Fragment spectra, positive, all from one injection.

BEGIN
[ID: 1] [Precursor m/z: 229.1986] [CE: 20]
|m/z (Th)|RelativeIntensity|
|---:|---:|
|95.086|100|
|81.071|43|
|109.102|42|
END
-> Ion formula C13H26NO2+; adduct and structure open. The selected precursor is its M+1 isotope peak. It comes off at 30.5 min.

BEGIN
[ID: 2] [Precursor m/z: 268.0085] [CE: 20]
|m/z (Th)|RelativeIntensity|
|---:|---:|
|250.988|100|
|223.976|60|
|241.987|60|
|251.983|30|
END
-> Reads as inorganic or metal-containing ion. It comes off at 30.6 min.

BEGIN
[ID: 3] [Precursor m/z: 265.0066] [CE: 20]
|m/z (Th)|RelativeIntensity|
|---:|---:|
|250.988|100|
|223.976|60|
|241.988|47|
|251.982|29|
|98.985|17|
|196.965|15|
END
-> Reads as inorganic or metal-containing ion. It comes off at 30.8 min.

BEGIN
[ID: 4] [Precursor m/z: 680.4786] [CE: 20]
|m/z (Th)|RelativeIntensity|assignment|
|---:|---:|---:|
|663.459|100|C42H64O4P+ (NH3 lost)|
|664.461|46||
|607.392|15|C38H56O4P+ (C4H11N lost)|
|665.473|10||
END
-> Tentatively Tris(2,4-di-tert-butylphenyl)phosphate, CC(C)(C)c1ccc(OP(=O)(Oc2ccc(C(C)(C)C)cc2C(C)(C)C)Oc2ccc(C(C)(C)C)cc2C(C)(C)C)c(C(C)(C)C)c1 or a related isomer (C42H63O4P, [M+NH4]+). The call may need more than this one scan. It comes off at 31.3 min.
Candidates for C42H63O4P [M+NH4]+, with the chance of each: Tris(2,4-di-tert-butylphenyl)phosphate, CC(C)(C)c1ccc(OP(=O)(Oc2ccc(C(C)(C)C)cc2C(C)(C)C)Oc2ccc(C(C)(C)C)cc2C(C)(C)C)c(C(C)(C)C)c1 34% | something else 66%

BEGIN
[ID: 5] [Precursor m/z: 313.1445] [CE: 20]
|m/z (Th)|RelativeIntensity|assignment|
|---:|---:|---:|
|91.055|100|C7H7+|
|149.022|37|C8H5O3+|
|311.206|31||
END
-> [M+H]+ of C19H20O4; probably Benzyl butyl phthalate, CCCCOC(=O)c1ccccc1C(=O)OCc1ccccc1 or a near isomer. Class: Benzene and substituted derivatives. This scan alone may not settle the call. It comes off at 31.3 min.
Candidates for C19H20O4 [M+H]+, with the chance of each: Benzyl butyl phthalate, CCCCOC(=O)c1ccccc1C(=O)OCc1ccccc1 83% | something else 17%

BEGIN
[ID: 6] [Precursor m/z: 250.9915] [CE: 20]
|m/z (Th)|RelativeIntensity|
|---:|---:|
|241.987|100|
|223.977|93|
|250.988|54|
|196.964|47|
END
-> Reads as inorganic or metal-containing ion. This scan alone may not settle the call. It comes off at 31.4 min.

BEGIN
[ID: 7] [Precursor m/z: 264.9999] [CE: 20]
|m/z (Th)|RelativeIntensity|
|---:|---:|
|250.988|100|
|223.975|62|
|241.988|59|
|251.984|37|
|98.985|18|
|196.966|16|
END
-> Reads as inorganic or metal-containing ion. It comes off at 31.4 min.

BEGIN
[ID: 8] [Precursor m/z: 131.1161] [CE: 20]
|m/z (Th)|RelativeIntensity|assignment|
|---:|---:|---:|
|86.097|100|C5H12N+ (CH3NO lost)|
|84.082|37|C5H10N+ (CH5NO lost)|
END
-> C6H15N2O+; most likely C6H14N2O as [M+H]+. No structure assigned. Class: Carboxylic acids and derivatives. It comes off at 31.4 min.
Candidates for C6H14N2O [M+H]+, with the chance of each: 2-(ethylamino)butanamide, CCNC(CC)C(N)=O 5% | 2-[ethyl(methyl)amino]propanamide, CCN(C)C(C)C(N)=O 5% | isoleucinamide, CCC(C)C(N)C(N)=O 5% | CC(C)CC(N)C(N)=O 5% | something else 80%

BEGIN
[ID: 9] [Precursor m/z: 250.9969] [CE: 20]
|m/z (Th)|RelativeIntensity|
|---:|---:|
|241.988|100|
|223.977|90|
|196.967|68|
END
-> Reads as inorganic or metal-containing ion. It comes off at 31.5 min.

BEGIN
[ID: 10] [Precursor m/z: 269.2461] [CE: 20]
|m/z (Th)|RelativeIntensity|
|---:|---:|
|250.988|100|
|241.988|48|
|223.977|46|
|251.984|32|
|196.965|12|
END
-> Reads as inorganic or metal-containing ion. It comes off at 31.6 min.

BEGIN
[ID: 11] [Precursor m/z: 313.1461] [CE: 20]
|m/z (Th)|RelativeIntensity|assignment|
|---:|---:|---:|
|91.055|100|C7H7+|
|149.021|30|C8H5O3+|
END
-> [M+H]+ of C19H20O4; probably Benzyl butyl phthalate, CCCCOC(=O)c1ccccc1C(=O)OCc1ccccc1 or a near isomer. Class: Benzene and substituted derivatives. This scan alone may not settle the call. It comes off at 31.7 min.
Candidates for C19H20O4 [M+H]+, with the chance of each: Benzyl butyl phthalate, CCCCOC(=O)c1ccccc1C(=O)OCc1ccccc1 83% | something else 17%

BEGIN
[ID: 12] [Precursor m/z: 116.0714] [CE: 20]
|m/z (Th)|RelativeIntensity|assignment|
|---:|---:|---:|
|72.081|100|C4H10N+ (CO2 lost)|
|70.066|60|C4H8N+ (CH2O2 lost)|
END
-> C5H10NO2+; most likely C5H9NO2 as [M+H]+. No structure assigned. This scan alone may not settle the call. It comes off at 31.7 min.
Candidates for C5H9NO2 [M+H]+, with the chance of each: Proline, O=C(O)C1CCCN1 26% | 3,5-dimethyl-1,3-oxazolidin-2-one, CC1CN(C)C(=O)O1 5% | something else 69%

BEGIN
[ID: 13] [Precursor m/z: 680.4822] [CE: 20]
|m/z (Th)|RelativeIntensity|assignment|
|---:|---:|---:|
|663.457|100|C42H64O4P+ (NH3 lost)|
|664.460|43||
|607.392|21|C38H56O4P+ (C4H11N lost)|
END
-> Tentatively Tris(2,4-di-tert-butylphenyl)phosphate, CC(C)(C)c1ccc(OP(=O)(Oc2ccc(C(C)(C)C)cc2C(C)(C)C)Oc2ccc(C(C)(C)C)cc2C(C)(C)C)c(C(C)(C)C)c1 (C42H63O4P, [M+NH4]+). It comes off at 31.9 min.
Candidates for C42H63O4P [M+NH4]+, with the chance of each: Tris(2,4-di-tert-butylphenyl)phosphate, CC(C)(C)c1ccc(OP(=O)(Oc2ccc(C(C)(C)C)cc2C(C)(C)C)Oc2ccc(C(C)(C)C)cc2C(C)(C)C)c(C(C)(C)C)c1 51% | something else 49%

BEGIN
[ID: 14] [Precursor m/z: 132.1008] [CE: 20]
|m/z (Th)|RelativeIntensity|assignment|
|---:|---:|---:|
|86.097|100|C5H12N+ (CH2O2 lost)|
|89.071|35||
END
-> C6H14NO2+; most likely C6H13NO2 as [M+H]+. No structure assigned. Class: Carboxylic acids and derivatives. It comes off at 31.9 min.
Candidates for C6H13NO2 [M+H]+, with the chance of each: Leucine, CC(C)CC(N)C(=O)O 13% | Isoleucine, CCC(C)C(N)C(=O)O 7% | something else 80%

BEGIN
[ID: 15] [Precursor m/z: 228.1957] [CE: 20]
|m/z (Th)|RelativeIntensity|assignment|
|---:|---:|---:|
|95.086|100|C7H11+|
|109.102|76|C8H13+|
|81.071|65|C6H9+|
END
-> Ion formula C13H26NO2+; adduct and structure open. It comes off at 31.9 min.

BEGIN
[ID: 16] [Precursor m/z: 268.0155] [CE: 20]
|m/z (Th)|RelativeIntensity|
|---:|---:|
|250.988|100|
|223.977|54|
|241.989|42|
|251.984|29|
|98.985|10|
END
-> Reads as inorganic or metal-containing ion. It comes off at 31.9 min.

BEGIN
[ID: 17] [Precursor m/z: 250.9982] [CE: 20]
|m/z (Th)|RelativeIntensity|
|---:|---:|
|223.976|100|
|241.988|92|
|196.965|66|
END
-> Reads as inorganic or metal-containing ion. It comes off at 32.0 min.

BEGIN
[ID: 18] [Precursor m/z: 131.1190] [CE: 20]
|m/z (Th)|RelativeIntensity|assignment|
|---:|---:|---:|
|86.097|100|C5H12N+ (CH3NO lost)|
|89.072|33|C3H9N2O+ (C3H6 lost)|
END
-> C6H15N2O+; most likely C6H14N2O as [M+H]+. No structure assigned. This scan alone may not settle the call. It comes off at 32.2 min.
Candidates for C6H14N2O [M+H]+, with the chance of each: 2-(ethylamino)butanamide, CCNC(CC)C(N)=O 7% | 2-[ethyl(methyl)amino]propanamide, CCN(C)C(C)C(N)=O 6% | isoleucinamide, CCC(C)C(N)C(N)=O 6% | CC(C)CC(N)C(N)=O 4% | something else 77%

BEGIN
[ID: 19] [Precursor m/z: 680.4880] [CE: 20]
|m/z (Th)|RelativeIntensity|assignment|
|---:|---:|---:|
|663.455|100|C42H64O4P+ (NH3 lost)|
|664.460|52||
|607.394|19|C38H56O4P+ (C4H11N lost)|
END
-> Tentatively Tris(2,4-di-tert-butylphenyl)phosphate, CC(C)(C)c1ccc(OP(=O)(Oc2ccc(C(C)(C)C)cc2C(C)(C)C)Oc2ccc(C(C)(C)C)cc2C(C)(C)C)c(C(C)(C)C)c1 (C42H63O4P, [M+NH4]+). It comes off at 32.3 min.
Candidates for C42H63O4P [M+NH4]+, with the chance of each: Tris(2,4-di-tert-butylphenyl)phosphate, CC(C)(C)c1ccc(OP(=O)(Oc2ccc(C(C)(C)C)cc2C(C)(C)C)Oc2ccc(C(C)(C)C)cc2C(C)(C)C)c(C(C)(C)C)c1 51% | something else 49%

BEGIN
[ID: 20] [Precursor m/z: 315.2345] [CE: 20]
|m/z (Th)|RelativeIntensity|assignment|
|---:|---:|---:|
|91.055|100|C7H7+|
|315.233|50|C21H31O2+ precursor|
|149.022|33||
END
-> Ion formula probably C21H31O2+. This scan alone may not settle the call. It comes off at 32.4 min.

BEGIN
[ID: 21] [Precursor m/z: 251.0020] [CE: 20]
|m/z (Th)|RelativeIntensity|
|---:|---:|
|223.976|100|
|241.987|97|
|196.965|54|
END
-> Reads as inorganic or metal-containing ion. It comes off at 32.4 min.

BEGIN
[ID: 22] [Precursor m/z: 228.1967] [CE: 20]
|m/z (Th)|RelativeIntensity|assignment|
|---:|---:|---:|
|95.087|100|C7H11+|
|81.070|74|C6H9+|
END
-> Ion formula C13H26NO2+; adduct and structure open. This scan alone may not settle the call. It comes off at 32.4 min.

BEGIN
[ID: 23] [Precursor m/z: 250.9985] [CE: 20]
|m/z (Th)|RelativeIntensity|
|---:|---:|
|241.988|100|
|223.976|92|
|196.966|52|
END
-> Reads as inorganic or metal-containing ion. It comes off at 32.5 min.

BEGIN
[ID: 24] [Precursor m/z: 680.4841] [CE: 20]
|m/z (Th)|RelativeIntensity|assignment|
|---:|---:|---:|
|663.459|100|C42H64O4P+ (NH3 lost)|
|664.464|38||
|607.394|20|C38H56O4P+ (C4H11N lost)|
|665.464|10||
|608.401|8||
END
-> Tentatively Tris(2,4-di-tert-butylphenyl)phosphate, CC(C)(C)c1ccc(OP(=O)(Oc2ccc(C(C)(C)C)cc2C(C)(C)C)Oc2ccc(C(C)(C)C)cc2C(C)(C)C)c(C(C)(C)C)c1 (C42H63O4P, [M+NH4]+). It comes off at 32.7 min.
Candidates for C42H63O4P [M+NH4]+, with the chance of each: Tris(2,4-di-tert-butylphenyl)phosphate, CC(C)(C)c1ccc(OP(=O)(Oc2ccc(C(C)(C)C)cc2C(C)(C)C)Oc2ccc(C(C)(C)C)cc2C(C)(C)C)c(C(C)(C)C)c1 51% | something else 49%

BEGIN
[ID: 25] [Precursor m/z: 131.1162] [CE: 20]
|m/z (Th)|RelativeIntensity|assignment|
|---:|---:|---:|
|86.097|100|C5H12N+ (CH3NO lost)|
|131.117|30|C6H15N2O+ precursor|
|89.073|30||
|84.082|28|C5H10N+ (CH5NO lost)|
END
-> C6H15N2O+; most likely C6H14N2O as [M+H]+. No structure assigned. Class: Carboxylic acids and derivatives. It comes off at 32.7 min.
Candidates for C6H14N2O [M+H]+, with the chance of each: 2-(ethylamino)butanamide, CCNC(CC)C(N)=O 5% | 2-[ethyl(methyl)amino]propanamide, CCN(C)C(C)C(N)=O 5% | isoleucinamide, CCC(C)C(N)C(N)=O 5% | CC(C)CC(N)C(N)=O 5% | something else 80%

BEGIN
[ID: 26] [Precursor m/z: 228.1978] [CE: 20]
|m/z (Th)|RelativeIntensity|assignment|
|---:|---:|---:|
|95.087|100|C7H11+|
|109.102|59|C8H13+|
|83.087|55|C6H11+|
|67.055|52|C5H7+|
|81.071|51|C6H9+|
END
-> Ion formula C13H26NO2+; adduct and structure open. This scan alone may not settle the call. It comes off at 32.8 min.

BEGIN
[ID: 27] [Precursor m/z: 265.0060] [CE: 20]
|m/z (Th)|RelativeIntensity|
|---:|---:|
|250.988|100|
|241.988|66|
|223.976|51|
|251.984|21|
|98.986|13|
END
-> Reads as inorganic or metal-containing ion. It comes off at 32.8 min.

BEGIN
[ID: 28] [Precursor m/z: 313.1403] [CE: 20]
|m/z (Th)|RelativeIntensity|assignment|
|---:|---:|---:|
|91.055|100|C7H7+|
|311.205|27||
|149.023|26|C8H5O3+|
END
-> [M+H]+ of C19H20O4; probably Benzyl butyl phthalate, CCCCOC(=O)c1ccccc1C(=O)OCc1ccccc1 or a near isomer. Class: Benzene and substituted derivatives. This scan alone may not settle the call. It comes off at 32.8 min.
Candidates for C19H20O4 [M+H]+, with the chance of each: Benzyl butyl phthalate, CCCCOC(=O)c1ccccc1C(=O)OCc1ccccc1 81% | something else 19%

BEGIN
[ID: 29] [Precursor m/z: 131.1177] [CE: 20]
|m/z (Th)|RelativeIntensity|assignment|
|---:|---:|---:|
|86.098|100|C5H12N+ (CH3NO lost)|
|131.117|35|C6H15N2O+ precursor|
|84.081|31|C5H10N+ (CH5NO lost)|
END
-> C6H15N2O+; most likely C6H14N2O as [M+H]+. No structure assigned. It comes off at 32.8 min.

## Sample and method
Source: Homo sapiens
MS platform: Bruker Impact II QqTOF
Preparation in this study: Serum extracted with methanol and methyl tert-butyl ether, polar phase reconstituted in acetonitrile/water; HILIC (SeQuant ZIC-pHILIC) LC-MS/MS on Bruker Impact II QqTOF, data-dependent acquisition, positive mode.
Clinical group: compensated NAFLD-related cirrhosis
Method: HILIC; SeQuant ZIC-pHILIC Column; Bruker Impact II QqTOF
Material: serum
Run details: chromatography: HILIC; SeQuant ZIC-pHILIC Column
Project: Cirrhosis-related metabolomics study
Accession: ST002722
